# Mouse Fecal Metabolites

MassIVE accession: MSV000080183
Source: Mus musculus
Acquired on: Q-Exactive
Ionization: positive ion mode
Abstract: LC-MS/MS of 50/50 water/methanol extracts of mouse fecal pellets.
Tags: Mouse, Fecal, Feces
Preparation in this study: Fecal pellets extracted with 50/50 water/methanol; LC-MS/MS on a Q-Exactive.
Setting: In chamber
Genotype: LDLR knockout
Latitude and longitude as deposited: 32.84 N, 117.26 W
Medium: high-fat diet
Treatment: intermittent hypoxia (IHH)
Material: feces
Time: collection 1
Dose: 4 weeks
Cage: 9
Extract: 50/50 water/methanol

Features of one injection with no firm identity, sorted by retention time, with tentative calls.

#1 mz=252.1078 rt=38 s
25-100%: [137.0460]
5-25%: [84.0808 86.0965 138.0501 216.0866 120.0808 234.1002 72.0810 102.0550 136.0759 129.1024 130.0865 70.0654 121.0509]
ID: Likely formula C9H17NO7 ([M+H]+, ion C9H18NO7+). Likely class: Carboxylic acids and derivatives. A better scan would help confirm this. (p = 0.84).
Chance of each structure for C9H17NO7 [M+H]+: N-(1-Deoxy-1-fructosyl)alanine, CC(NCC1(O)OC(CO)C(O)C1O)C(=O)O: 14% | N-(1-deoxy-fructopyranos-1-yl)-alanine betaine, CC(NCC1(O)OCC(O)C(O)C1O)C(=O)O: 9% | CC(NCC(=O)C(O)C(O)C(O)CO)C(=O)O: 5% | CC(NC(C=O)C(O)C(O)C(O)CO)C(=O)O: 4% | CC(NC1(CO)OCC(O)C(O)C1O)C(=O)O: 3% | not listed: 65%
Annotated peaks: 70.0654 C4H8N+ loss of C5H10O7 | 72.0810 C4H10N+ loss of C5H8O7 | 84.0808 C5H10N+ loss of C4H8O7 | 86.0965 C5H12N+ loss of C4H6O7 | 102.0550 C4H8NO2+ loss of C5H10O5 | 120.0808 C8H10N+ loss of CH8O7 | 130.0865 C6H12NO2+ loss of C3H6O5 | 136.0759 C8H10NO+ loss of CH8O6 | 216.0866 C9H14NO5+ loss of 2 H2O

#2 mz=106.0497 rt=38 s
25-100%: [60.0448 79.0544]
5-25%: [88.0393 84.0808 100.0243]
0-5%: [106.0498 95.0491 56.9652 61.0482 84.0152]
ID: Likely SERINE, NC(CO)C(=O)O (C3H7NO3, [M+H]+). Likely class: Carboxylic acids and derivatives. (p = 0.86).
Chance of each structure for C3H7NO3 [M+H]+: SERINE, NC(CO)C(=O)O: 86% | not listed: 14%
Annotated peaks: 60.0448 C2H6NO+ loss of CH2O2 | 88.0393 C3H6NO2+ loss of H2O | 106.0498 precursor

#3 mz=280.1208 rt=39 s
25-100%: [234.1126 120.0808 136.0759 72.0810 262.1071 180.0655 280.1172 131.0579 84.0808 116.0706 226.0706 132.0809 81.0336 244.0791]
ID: Small ions: 132.0809 C9H10N+, 120.0808 C8H10N+, 116.0706 C5H10NO2+, 84.0808 C5H10N+, 72.0810 C4H10N+. Formula: undetermined. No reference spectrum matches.

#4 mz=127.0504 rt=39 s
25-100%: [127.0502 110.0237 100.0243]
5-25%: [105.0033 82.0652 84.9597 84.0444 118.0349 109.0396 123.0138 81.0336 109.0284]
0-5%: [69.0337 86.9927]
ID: [M+H]+ of C5H6N2O2; best candidate, uncertain: Thymine, Cc1cnc(O)nc1O.

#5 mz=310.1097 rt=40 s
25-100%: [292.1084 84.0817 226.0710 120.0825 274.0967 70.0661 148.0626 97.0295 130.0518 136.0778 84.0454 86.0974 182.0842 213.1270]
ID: Best ion formula, uncertain: C11H20NO9+. Some main peaks are unassigned, so the spectrum may be mixed.

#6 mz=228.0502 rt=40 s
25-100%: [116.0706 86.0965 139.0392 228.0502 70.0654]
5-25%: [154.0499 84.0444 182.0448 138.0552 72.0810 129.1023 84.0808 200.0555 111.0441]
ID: Composition C9H10NO6+; not identified further.

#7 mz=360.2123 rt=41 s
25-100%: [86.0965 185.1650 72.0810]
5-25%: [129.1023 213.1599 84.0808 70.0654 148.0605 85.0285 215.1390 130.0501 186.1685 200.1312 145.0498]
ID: Likely formula C16H29N3O6 ([M+H]+, ion C16H30N3O6+). A better scan would help confirm this. (p = 0.77).
Chance of each structure for C16H29N3O6 [M+H]+: Val-Ile-Glu, CCC(C)C(NC(=O)C(N)C(C)C)C(=O)NC(CCC(=O)O)C(=O)O: 4% | Leu-Val-Glu, CC(C)CC(N)C(=O)NC(C(=O)NC(CCC(=O)O)C(=O)O)C(C)C: 3% | Ile-Val-Glu, CCC(C)C(N)C(=O)NC(C(=O)NC(CCC(=O)O)C(=O)O)C(C)C: 3% | not listed: 90%
Annotated peaks: 70.0654 C4H8N+ | 72.0810 C4H10N+ | 84.0808 C5H10N+ | 85.0285 C4H5O2+ | 86.0965 C5H12N+ | 129.1023 C6H13N2O+ | 130.0501 C5H8NO3+ | 145.0498 C6H9O4+ | 148.0605 C5H10NO4+ | 185.1650 C10H21N2O+ loss of C6H9NO5 | 213.1599 C11H21N2O2+ loss of C5H9NO4 | 215.1390 C10H19N2O3+ loss of C6H11NO3

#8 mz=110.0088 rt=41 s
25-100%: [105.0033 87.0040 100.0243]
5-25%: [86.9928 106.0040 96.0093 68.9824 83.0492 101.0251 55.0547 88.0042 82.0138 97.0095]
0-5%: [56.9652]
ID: Reads as magnesium adduct ion (MgC3H4NO2+). (p = 0.96)

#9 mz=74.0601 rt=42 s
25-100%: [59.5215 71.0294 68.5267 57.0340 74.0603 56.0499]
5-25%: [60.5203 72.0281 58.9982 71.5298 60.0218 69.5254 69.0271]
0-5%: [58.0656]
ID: Likely formula C3H7NO ([M+H]+, ion C3H8NO+). Some main peaks are unassigned, so the spectrum may be mixed.

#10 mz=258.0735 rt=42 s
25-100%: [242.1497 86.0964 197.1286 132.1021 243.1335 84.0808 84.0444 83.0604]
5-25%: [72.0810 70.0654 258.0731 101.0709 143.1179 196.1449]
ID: Best ion formula, uncertain: C9H17KNO5+. This ion alone may not settle the call. Some main peaks are unassigned, so the spectrum may be mixed.

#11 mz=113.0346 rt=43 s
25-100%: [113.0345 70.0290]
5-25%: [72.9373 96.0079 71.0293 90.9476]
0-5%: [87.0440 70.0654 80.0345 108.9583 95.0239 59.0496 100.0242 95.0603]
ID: [M+H]+ of C4H4N2O2; best candidate, uncertain: Uracil, O=c1cc[nH]c(=O)[nH]1.

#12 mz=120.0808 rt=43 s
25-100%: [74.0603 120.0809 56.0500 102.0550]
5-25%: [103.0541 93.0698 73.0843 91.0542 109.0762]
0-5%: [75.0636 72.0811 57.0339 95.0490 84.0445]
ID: Composition C8H10N+; not identified further.

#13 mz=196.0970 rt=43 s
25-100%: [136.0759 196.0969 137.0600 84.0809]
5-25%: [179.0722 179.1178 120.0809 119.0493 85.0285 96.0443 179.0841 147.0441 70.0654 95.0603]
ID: Best ion formula, uncertain: C10H14NO3+. (p = 0.74).
Chance of each structure for C10H13NO3 [M+H]+: Tyrosine methyl ester, COC(=O)C(N)Cc1ccc(O)cc1: 45% | not listed: 55%
Annotated peaks: 70.0654 C4H8N+ loss of C6H6O3 | 84.0809 C5H10N+ loss of C5H4O3 | 85.0285 C4H5O2+ loss of C6H9NO | 96.0443 C5H6NO+ loss of C5H8O2 | 119.0493 C8H7O+ loss of C2H7NO2 | 120.0809 C8H10N+ loss of C2H4O3 | 136.0759 C8H10NO+ loss of C2H4O2 | 137.0600 C8H9O2+ loss of C2H5NO | 147.0441 C9H7O2+ loss of CH7NO | 196.0969 precursor

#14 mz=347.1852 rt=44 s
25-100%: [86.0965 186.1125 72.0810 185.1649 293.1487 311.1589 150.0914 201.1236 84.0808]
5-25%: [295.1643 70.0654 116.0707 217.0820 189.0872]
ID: Small ions: 116.0707 C5H10NO2+, 86.0965 C5H12N+, 84.0808 C5H10N+, 72.0810 C4H10N+, 70.0654 C4H8N+. Formula: undetermined. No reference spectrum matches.

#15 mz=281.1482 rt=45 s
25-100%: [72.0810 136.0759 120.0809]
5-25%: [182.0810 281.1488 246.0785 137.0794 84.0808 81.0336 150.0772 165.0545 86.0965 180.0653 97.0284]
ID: [M+H]+ of C14H20N2O4; a weak lead is Val-Tyr, CC(C)C(N)C(=O)NC(Cc1ccc(O)cc1)C(=O)O or something close to it. Likely class: Carboxylic acids and derivatives. (p = 0.69).
Chance of each structure for C14H20N2O4 [M+H]+: Val-Tyr, CC(C)C(N)C(=O)NC(Cc1ccc(O)cc1)C(=O)O: 69% | not listed: 31%
Annotated peaks: 72.0810 C4H10N+ | 81.0336 C5H5O+ | 84.0808 C5H10N+ loss of C9H11NO4 | 86.0965 C5H12N+ loss of C9H9NO4 | 97.0284 C5H5O2+ loss of C9H16N2O2 | 120.0809 C8H10N+ loss of C6H11NO4 | 136.0759 C8H10NO+ loss of C6H11NO3 | 150.0772 C5H12NO4+ loss of C9H9N | 165.0545 C9H9O3+ loss of C5H12N2O | 180.0653 C9H10NO3+ loss of C5H11NO | 182.0810 C9H12NO3+ loss of C5H9NO | 281.1488 precursor

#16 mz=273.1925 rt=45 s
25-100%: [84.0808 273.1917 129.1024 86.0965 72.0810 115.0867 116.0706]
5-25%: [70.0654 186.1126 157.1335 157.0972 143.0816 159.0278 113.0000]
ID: Best ion formula, uncertain: C12H25N4O3+. (p = 0.51).
Annotated peaks: 70.0654 C4H8N+ | 72.0810 C4H10N+ | 84.0808 C5H10N+ loss of C7H15N3O3 | 86.0965 C5H12N+ loss of C7H13N3O3 | 115.0867 C5H11N2O+ loss of C7H14N2O2 | 116.0706 C5H10NO2+ loss of C7H15N3O | 129.1024 C6H13N2O+ loss of C6H12N2O2 | 143.0816 C6H11N2O2+ loss of C6H14N2O | 157.0972 C7H13N2O2+ loss of C5H12N2O | 157.1335 C8H17N2O+ loss of C4H8N2O2 | 186.1126 C9H16NO3+ loss of C3H9N3 | 273.1917 precursor

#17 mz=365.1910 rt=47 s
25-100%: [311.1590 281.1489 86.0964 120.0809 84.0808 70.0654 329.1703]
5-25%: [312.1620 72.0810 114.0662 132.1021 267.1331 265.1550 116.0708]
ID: Likely formula C15H28N2O8 ([M+H]+, ion C15H29N2O8+). (p = 0.72).
Annotated peaks: 70.0654 C4H8N+ | 72.0810 C4H10N+ | 84.0808 C5H10N+ | 86.0964 C5H12N+ | 116.0708 C5H10NO2+ | 120.0809 C8H10N+ | 132.1021 C6H14NO2+ | 265.1550 C14H21N2O3+ loss of CH8O5 | 267.1331 C13H19N2O4+ loss of C2H10O4 | 281.1489 C14H21N2O4+ loss of CH8O4 | 311.1590 C15H23N2O5+ loss of 3 H2O | 329.1703 C15H25N2O6+ loss of 2 H2O

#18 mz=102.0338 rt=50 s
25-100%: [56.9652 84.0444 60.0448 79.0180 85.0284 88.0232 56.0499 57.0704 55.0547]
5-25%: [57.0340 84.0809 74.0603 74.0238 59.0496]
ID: Formula: undetermined. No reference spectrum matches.

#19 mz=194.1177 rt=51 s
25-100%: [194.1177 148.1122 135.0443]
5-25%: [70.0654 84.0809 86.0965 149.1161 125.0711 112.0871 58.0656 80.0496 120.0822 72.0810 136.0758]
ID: [M+H]+ of C11H15NO2; best candidate, uncertain: 2-(ethylamino)-3-phenylpropanoic acid, CCNC(Cc1ccccc1)C(=O)O. (p = 0.52).
Chance of each structure for C11H15NO2 [M+H]+: 2-(ethylamino)-3-phenylpropanoic acid, CCNC(Cc1ccccc1)C(=O)O: 52% | N,N-Dimethyl-phenylalanine, CN(C)C(Cc1ccccc1)C(=O)O: 4% | not listed: 44%
Annotated peaks: 58.0656 C3H8N+ loss of C8H8O2 | 70.0654 C4H8N+ loss of C7H8O2 | 72.0810 C4H10N+ loss of C7H6O2 | 80.0496 C5H6N+ loss of C6H10O2 | 84.0809 C5H10N+ loss of C6H6O2 | 86.0965 C5H12N+ loss of C6H4O2 | 135.0443 C8H7O2+ loss of C3H9N | 136.0758 C8H10NO+ loss of C3H6O | 148.1122 C10H14N+ loss of CH2O2 | 194.1177 precursor

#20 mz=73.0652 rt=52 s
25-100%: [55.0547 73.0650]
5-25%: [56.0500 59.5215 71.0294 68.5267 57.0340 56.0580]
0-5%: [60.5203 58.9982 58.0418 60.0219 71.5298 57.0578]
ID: Likely formula C4H8O ([M+H]+, ion C4H9O+). Likely class: Organooxygen compounds. (p = 0.99).
Chance of each structure for C4H8O [M+H]+: 2-methylpropanal, CC(C)C=O: 39% | Butanone, CCC(C)=O: 11% | not listed: 50%
Annotated peaks: 55.0547 C4H7+ loss of H2O | 57.0340 C3H5O+ loss of CH4 | 73.0650 precursor

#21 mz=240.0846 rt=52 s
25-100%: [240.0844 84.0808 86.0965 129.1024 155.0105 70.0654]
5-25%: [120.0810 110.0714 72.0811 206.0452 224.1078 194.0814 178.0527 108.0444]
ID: Small ions: 86.0965 C5H12N+, 84.0808 C5H10N+, 72.0811 C4H10N+, 70.0654 C4H8N+. Formula: undetermined. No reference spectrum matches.

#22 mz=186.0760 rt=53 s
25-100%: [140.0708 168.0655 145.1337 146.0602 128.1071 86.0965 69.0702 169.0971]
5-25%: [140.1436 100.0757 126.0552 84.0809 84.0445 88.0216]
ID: Likely formula C8H11NO4 ([M+H]+, ion C8H12NO4+). (p = 0.82).
Annotated peaks: 69.0702 C5H9+ loss of C3H3NO4 | 84.0445 C4H6NO+ loss of C4H6O3 | 84.0809 C5H10N+ loss of C3H2O4 | 86.0965 C5H12N+ loss of C3O4 | 100.0757 C5H10NO+ loss of C3H2O3 | 126.0552 C6H8NO2+ loss of C2H4O2 | 140.0708 C7H10NO2+ loss of CH2O2 | 168.0655 C8H10NO3+ loss of H2O

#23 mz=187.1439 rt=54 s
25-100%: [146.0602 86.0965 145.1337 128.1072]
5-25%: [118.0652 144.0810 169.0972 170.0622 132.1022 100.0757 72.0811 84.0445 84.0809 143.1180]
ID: Composition C9H19N2O2+; not identified further. May be an in-source fragment. (p = 0.98).
Annotated peaks: 72.0811 C4H10N+ loss of C5H9NO2 | 84.0445 C4H6NO+ loss of C5H13NO | 84.0809 C5H10N+ loss of C4H9NO2 | 86.0965 C5H12N+ loss of C4H7NO2 | 100.0757 C5H10NO+ loss of C4H9NO | 128.1072 C7H14NO+ loss of C2H5NO | 132.1022 C6H14NO2+ loss of C3H5N | 143.1180 C7H15N2O+ loss of C2H4O | 145.1337 C7H17N2O+ loss of C2H2O

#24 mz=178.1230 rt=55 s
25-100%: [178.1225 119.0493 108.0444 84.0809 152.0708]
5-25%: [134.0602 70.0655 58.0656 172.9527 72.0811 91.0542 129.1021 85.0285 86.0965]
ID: Likely formula C11H15NO ([M+H]+, ion C11H16NO+). (p = 0.76).
Annotated peaks: 58.0656 C3H8N+ loss of C8H8O | 70.0655 C4H8N+ loss of C7H8O | 72.0811 C4H10N+ loss of C7H6O | 84.0809 C5H10N+ loss of C6H6O | 86.0965 C5H12N+ loss of C6H4O | 91.0542 C7H7+ loss of C4H9NO | 108.0444 C6H6NO+ loss of C5H10 | 119.0493 C8H7O+ loss of C3H9N | 134.0602 C8H8NO+ loss of C3H8 | 178.1225 precursor

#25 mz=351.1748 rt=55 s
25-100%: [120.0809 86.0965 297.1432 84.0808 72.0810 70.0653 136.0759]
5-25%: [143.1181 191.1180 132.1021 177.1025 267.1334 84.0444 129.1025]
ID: Likely formula C14H26N2O8 ([M+H]+, ion C14H27N2O8+). Likely class: Carboxylic acids and derivatives. A better scan would help confirm this. (p = 0.82).
Annotated peaks: 70.0653 C4H8N+ | 72.0810 C4H10N+ | 84.0444 C4H6NO+ | 84.0808 C5H10N+ | 86.0965 C5H12N+ | 120.0809 C8H10N+ | 129.1025 C6H13N2O+ | 132.1021 C6H14NO2+ | 136.0759 C8H10NO+ | 143.1181 C7H15N2O+ | 177.1025 C10H13N2O+ loss of C4H14O7 | 191.1180 C11H15N2O+ loss of C3H12O7 | 267.1334 C13H19N2O4+ loss of CH8O4 | 297.1432 C14H21N2O5+ loss of 3 H2O

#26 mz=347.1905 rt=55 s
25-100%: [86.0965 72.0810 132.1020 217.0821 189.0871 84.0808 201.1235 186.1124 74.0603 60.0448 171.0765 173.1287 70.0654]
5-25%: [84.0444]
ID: Likely formula C14H26N4O6 ([M+H]+, ion C14H27N4O6+). (p = 0.82).
Annotated peaks: 60.0448 C2H6NO+ | 70.0654 C4H8N+ | 72.0810 C4H10N+ | 74.0603 C3H8NO+ | 84.0444 C4H6NO+ | 84.0808 C5H10N+ | 86.0965 C5H12N+ | 132.1020 C6H14NO2+ | 171.0765 C7H11N2O3+ loss of C7H16N2O3 | 173.1287 C8H17N2O2+ loss of C6H10N2O4 | 186.1124 C9H16NO3+ loss of C5H11N3O3 | 189.0871 C7H13N2O4+ loss of C7H14N2O2 | 201.1235 C9H17N2O3+ loss of C5H10N2O3 | 217.0821 C8H13N2O5+ loss of C6H14N2O

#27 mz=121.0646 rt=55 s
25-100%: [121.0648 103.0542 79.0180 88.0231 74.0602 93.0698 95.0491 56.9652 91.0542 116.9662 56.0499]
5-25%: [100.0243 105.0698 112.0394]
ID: Precursor loses H2O to 103.0542, CO to 93.0698, CH2O to 91.0542, C3H6 to 79.0180. Small ions: 105.0698 C8H9+, 103.0542 C8H7+, 93.0698 C7H9+, 91.0542 C7H7+, 79.0180 C5H3O+. Formula: undetermined. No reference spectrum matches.

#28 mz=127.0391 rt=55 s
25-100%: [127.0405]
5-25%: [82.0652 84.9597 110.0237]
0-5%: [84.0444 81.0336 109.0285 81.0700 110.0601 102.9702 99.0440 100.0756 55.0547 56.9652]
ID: Precursor loses H2O to 109.0285, CO to 99.0440, CH2O2 to 81.0336. Small ions: 55.0547 C4H7+. Formula: undetermined. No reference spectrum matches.

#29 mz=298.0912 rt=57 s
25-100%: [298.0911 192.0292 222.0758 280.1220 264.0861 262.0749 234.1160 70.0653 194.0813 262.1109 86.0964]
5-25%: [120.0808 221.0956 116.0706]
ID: Small ions: 120.0808 C8H10N+, 116.0706 C5H10NO2+, 86.0964 C5H12N+, 70.0653 C4H8N+. Formula: undetermined. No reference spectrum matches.
